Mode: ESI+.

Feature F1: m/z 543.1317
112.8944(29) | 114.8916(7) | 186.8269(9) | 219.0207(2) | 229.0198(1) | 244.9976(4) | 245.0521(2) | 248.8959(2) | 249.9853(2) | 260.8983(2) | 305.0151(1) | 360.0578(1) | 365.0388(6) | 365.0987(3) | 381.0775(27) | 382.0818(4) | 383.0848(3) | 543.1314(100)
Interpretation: The ion is C21H28NaO15+. A better scan would help confirm this. tR 0.2 min.

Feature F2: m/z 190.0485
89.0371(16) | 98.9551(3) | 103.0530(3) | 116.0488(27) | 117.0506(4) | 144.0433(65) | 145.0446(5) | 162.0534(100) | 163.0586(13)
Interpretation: Likely Kynurenic acid, O=C(O)c1cc(=O)c2ccccc2[nH]1 (C10H7NO3, [M+H]+). Likely class: Quinolines and derivatives. (p = 0.78). tR 1.3 min.
Peak formulas, by exact mass: m/z 89.0371 C7H5+; m/z 116.0488 C8H6N+ (loss of C2H2O3); m/z 144.0433 C9H6NO+ (loss of CH2O2); m/z 162.0534 C9H8NO2+ (loss of CO)
Possible structures for C10H7NO3 [M+H]+ (probability): Kynurenic acid, O=C(O)c1cc(=O)c2ccccc2[nH]1: 0.78; 8-hydroxy-2-quinolinecarboxylic acid, O=C(O)c1ccc2cccc(O)c2n1: 0.05; not listed: 0.17

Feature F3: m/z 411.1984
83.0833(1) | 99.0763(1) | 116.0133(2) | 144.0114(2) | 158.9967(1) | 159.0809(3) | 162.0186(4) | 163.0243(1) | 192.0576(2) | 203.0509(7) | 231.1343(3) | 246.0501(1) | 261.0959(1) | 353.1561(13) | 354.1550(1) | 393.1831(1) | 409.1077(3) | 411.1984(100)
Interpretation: Neutral losses: C6H12O6 to 231.1343. Small ions: 83.0833 C6H11+. No confident formula. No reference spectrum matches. tR 3.0 min.

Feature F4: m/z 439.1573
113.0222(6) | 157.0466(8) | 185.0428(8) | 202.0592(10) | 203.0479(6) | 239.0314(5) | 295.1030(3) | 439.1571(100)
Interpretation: Tentative composition C19H28NaO10+. A better scan would help confirm this. (p = 0.69). tR 3.0 min.
Peak formulas, by exact mass: m/z 113.0222 C5H5O3+; m/z 185.0428 C8H9O5+; m/z 295.1030 C11H19O9+; m/z 439.1571 C19H28NaO10+ (precursor)
Possible structures for C19H28O10 [M+Na]+ (probability): COc1cc(C=CCO)ccc1OC(CO)COC1OC(CO)C(O)C(O)C1O: 0.13; not listed: 0.87

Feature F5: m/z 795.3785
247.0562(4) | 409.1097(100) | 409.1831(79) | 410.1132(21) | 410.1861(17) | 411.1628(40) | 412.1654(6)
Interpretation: Tentative composition C38H60NaO16+. Another ion of the same compound would help confirm this. (p = 0.80). tR 3.2 min.

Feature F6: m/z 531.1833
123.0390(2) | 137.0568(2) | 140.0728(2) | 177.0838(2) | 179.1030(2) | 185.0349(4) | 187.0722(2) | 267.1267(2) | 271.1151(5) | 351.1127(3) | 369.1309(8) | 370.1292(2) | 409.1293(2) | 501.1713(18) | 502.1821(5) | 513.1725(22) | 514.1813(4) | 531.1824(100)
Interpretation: Tentatively Clemastanin A, COc1cc(C2Oc3c(OC4OC(CO)C(O)C(O)C4O)cc(CCCO)cc3C2CO)ccc1O or a related isomer (C25H32O11, [M+Na]+). (p = 0.52). tR 3.5 min.
Peak formulas, by exact mass: m/z 409.1293 C23H21O7+; m/z 501.1713 C24H30NaO10+ (loss of CH2O); m/z 513.1725 C25H30NaO10+ (loss of H2O); m/z 531.1824 C25H32NaO11+ (precursor)
Possible structures for C25H32O11 [M+Na]+ (probability): Clemastanin A, COc1cc(C2Oc3c(OC4OC(CO)C(O)C(O)C4O)cc(CCCO)cc3C2CO)ccc1O: 0.06; Massonianoside D, COc1cc(C2Oc3c(O)cc(CCCO)cc3C2CO)ccc1OC1OC(CO)C(O)C(O)C1O: 0.05; not listed: 0.89

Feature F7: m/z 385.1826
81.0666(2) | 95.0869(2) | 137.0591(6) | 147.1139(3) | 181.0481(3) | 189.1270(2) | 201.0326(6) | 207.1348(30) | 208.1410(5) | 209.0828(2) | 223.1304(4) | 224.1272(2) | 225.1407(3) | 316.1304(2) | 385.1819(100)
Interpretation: The ion is C19H29O8+. A better scan would help confirm this. (p = 0.92). tR 3.7 min.
Peak formulas, by exact mass: m/z 147.1139 C11H15+; m/z 181.0481 C9H9O4+; m/z 189.1270 C13H17O+; m/z 207.1348 C13H19O2+; m/z 223.1304 C13H19O3+; m/z 385.1819 C19H29O8+ (precursor)

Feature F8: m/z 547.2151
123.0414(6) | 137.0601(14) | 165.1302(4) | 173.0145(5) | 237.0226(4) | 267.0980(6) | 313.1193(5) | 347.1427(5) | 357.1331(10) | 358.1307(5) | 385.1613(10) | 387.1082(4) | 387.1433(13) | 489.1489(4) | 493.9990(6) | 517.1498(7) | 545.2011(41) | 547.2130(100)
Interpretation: The ion is C26H36NaO11+. A better scan would help confirm this. tR 3.7 min.

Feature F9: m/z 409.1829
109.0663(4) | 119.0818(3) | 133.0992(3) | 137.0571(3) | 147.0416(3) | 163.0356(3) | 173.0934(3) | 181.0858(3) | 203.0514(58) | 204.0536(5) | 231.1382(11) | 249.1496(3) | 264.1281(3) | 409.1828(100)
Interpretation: Likely formula C19H30O8 ([M+Na]+, ion C19H30NaO8+). (p = 0.76). tR 3.8 min.
Peak formulas, by exact mass: m/z 181.0858 C10H13O3+; m/z 231.1382 C15H19O2+; m/z 409.1828 C19H30NaO8+ (precursor)
Possible structures for C19H30O8 [M+Na]+ (probability): Citroside A, CC(=O)C=C=C1C(C)(C)CC(O)CC1(C)OC1OC(CO)C(O)C(O)C1O: 0.13; not listed: 0.87

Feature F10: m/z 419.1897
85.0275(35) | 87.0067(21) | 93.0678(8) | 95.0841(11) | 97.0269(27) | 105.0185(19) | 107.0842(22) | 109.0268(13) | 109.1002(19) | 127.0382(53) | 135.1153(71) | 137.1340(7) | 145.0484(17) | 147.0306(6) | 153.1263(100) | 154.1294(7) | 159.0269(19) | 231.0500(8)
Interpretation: Likely formula C19H30O10 ([M+H]+, ion C19H31O10+). (p = 0.74). tR 3.9 min.
Peak formulas, by exact mass: m/z 85.0275 C4H5O2+; m/z 87.0067 C3H3O3+; m/z 93.0678 C7H9+; m/z 95.0841 C7H11+; m/z 97.0269 C5H5O2+; m/z 105.0185 C3H5O4+; m/z 107.0842 C8H11+; m/z 109.0268 C6H5O2+; m/z 109.1002 C8H13+; m/z 127.0382 C6H7O3+; m/z 135.1153 C10H15+; m/z 145.0484 C6H9O4+; m/z 153.1263 C10H17O+; m/z 159.0269 C6H7O5+; m/z 231.0500 C9H11O7+
Possible structures for C19H30O10 [M+H]+ (probability): CC(C)C1=CC(OC2OC(COC(=O)CC(=O)O)C(O)C(O)C2O)C(C)(O)CC1: 0.13; CC(C)C1=C(OC2OC(COC(=O)CC(=O)O)C(O)C(O)C2O)CC(C)(O)CC1: 0.05; not listed: 0.82

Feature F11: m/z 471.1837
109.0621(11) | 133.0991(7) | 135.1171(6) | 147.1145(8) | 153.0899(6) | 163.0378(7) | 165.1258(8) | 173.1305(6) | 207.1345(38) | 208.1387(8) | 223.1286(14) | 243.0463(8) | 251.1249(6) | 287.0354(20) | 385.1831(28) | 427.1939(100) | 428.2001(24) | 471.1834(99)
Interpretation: Likely formula C20H32O11 ([M+Na]+, ion C20H32NaO11+). (p = 0.87). tR 4.1 min.
Peak formulas, by exact mass: m/z 135.1171 C10H15+; m/z 153.0899 C9H13O2+; m/z 163.0378 C9H7O3+; m/z 165.1258 C11H17O+; m/z 427.1939 C19H32NaO9+ (loss of CO2); m/z 471.1834 C20H32NaO11+ (precursor)

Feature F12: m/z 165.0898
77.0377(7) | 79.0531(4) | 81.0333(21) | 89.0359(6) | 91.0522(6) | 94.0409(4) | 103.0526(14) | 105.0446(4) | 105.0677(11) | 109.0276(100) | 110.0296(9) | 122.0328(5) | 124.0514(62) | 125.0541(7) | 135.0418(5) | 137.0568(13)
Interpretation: The ion is C10H13O2+. Likely class: Phenols. (p = 1.00). tR 4.2 min.
Peak formulas, by exact mass: m/z 77.0377 C6H5+ (loss of C4H8O2); m/z 79.0531 C6H7+ (loss of C4H6O2); m/z 81.0333 C5H5O+ (loss of C5H8O); m/z 91.0522 C7H7+ (loss of C3H6O2); m/z 103.0526 C8H7+ (loss of C2H6O2); m/z 105.0677 C8H9+ (loss of C2H4O2); m/z 109.0276 C6H5O2+ (loss of C4H8); m/z 135.0418 C8H7O2+ (loss of C2H6)

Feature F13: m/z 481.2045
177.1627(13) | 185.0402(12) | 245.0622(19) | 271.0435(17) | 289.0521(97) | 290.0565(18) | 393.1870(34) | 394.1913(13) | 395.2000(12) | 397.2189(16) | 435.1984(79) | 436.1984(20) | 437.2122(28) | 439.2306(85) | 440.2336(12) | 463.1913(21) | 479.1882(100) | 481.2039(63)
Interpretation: Likely formula C22H34O10 ([M+Na]+, ion C22H34NaO10+). A better scan would help confirm this. (p = 0.88). tR 4.2 min.
Peak formulas, by exact mass: m/z 177.1627 C13H21+; m/z 185.0402 C6H10NaO5+; m/z 271.0435 C11H11O8+; m/z 395.2000 C19H32NaO7+ (loss of C3H2O3); m/z 435.1984 C21H32NaO8+ (loss of CH2O2); m/z 437.2122 C21H34NaO8+ (loss of CO2); m/z 463.1913 C22H32NaO9+ (loss of H2O); m/z 481.2039 C22H34NaO10+ (precursor)

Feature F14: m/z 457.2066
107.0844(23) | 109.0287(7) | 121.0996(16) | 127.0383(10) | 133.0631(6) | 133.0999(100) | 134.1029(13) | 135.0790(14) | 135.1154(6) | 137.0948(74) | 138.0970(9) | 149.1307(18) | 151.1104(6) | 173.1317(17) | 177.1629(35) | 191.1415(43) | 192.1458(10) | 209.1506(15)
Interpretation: Tentative composition C22H33O10+. (p = 0.81). tR 4.2 min.
Peak formulas, by exact mass: m/z 107.0844 C8H11+; m/z 109.0287 C6H5O2+; m/z 121.0996 C9H13+; m/z 127.0383 C6H7O3+; m/z 133.0631 C9H9O+; m/z 133.0999 C10H13+; m/z 135.0790 C9H11O+; m/z 135.1154 C10H15+; m/z 137.0948 C9H13O+; m/z 149.1307 C11H17+; m/z 151.1104 C10H15O+; m/z 173.1317 C13H17+; m/z 177.1629 C13H21+; m/z 191.1415 C13H19O+; m/z 209.1506 C13H21O2+

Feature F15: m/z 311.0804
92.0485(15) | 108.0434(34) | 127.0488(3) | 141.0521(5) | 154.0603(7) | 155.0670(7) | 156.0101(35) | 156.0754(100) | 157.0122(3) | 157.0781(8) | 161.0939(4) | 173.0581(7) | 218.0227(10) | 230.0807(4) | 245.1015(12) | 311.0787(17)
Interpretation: Likely Sulfadimethoxine, COc1cc(NS(=O)(=O)c2ccc(N)cc2)nc(OC)n1 (C12H14N4O4S, [M+H]+). Likely class: Benzene and substituted derivatives. (p = 0.79). tR 4.3 min.
Peak formulas, by exact mass: m/z 92.0485 C6H6N+; m/z 108.0434 C6H6NO+; m/z 154.0603 C6H8N3O2+; m/z 156.0101 C6H6NO2S+; m/z 156.0754 C6H10N3O2+; m/z 245.1015 C12H13N4O2+ (loss of H2O2S); m/z 311.0787 C12H15N4O4S+ (precursor)
Possible structures for C12H14N4O4S [M+H]+ (probability): Sulfadimethoxine, COc1cc(NS(=O)(=O)c2ccc(N)cc2)nc(OC)n1: 0.79; sulphamoprine, COc1cc(OC)nc(NS(=O)(=O)c2ccc(N)cc2)n1: 0.09; Sulfadoxine, COc1ncnc(NS(=O)(=O)c2ccc(N)cc2)c1OC: 0.05; not listed: 0.07

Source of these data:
Source given for the study: food metagenome
Acquired on: maXis
This injection: extract: ethanol; material: food and beverage; method: C18 RP-UHPLC, Bruker maXis Impact Q-TOF, positive mode LC-MS/MS
Dataset: Global Foodomics dataset 3500
Accession: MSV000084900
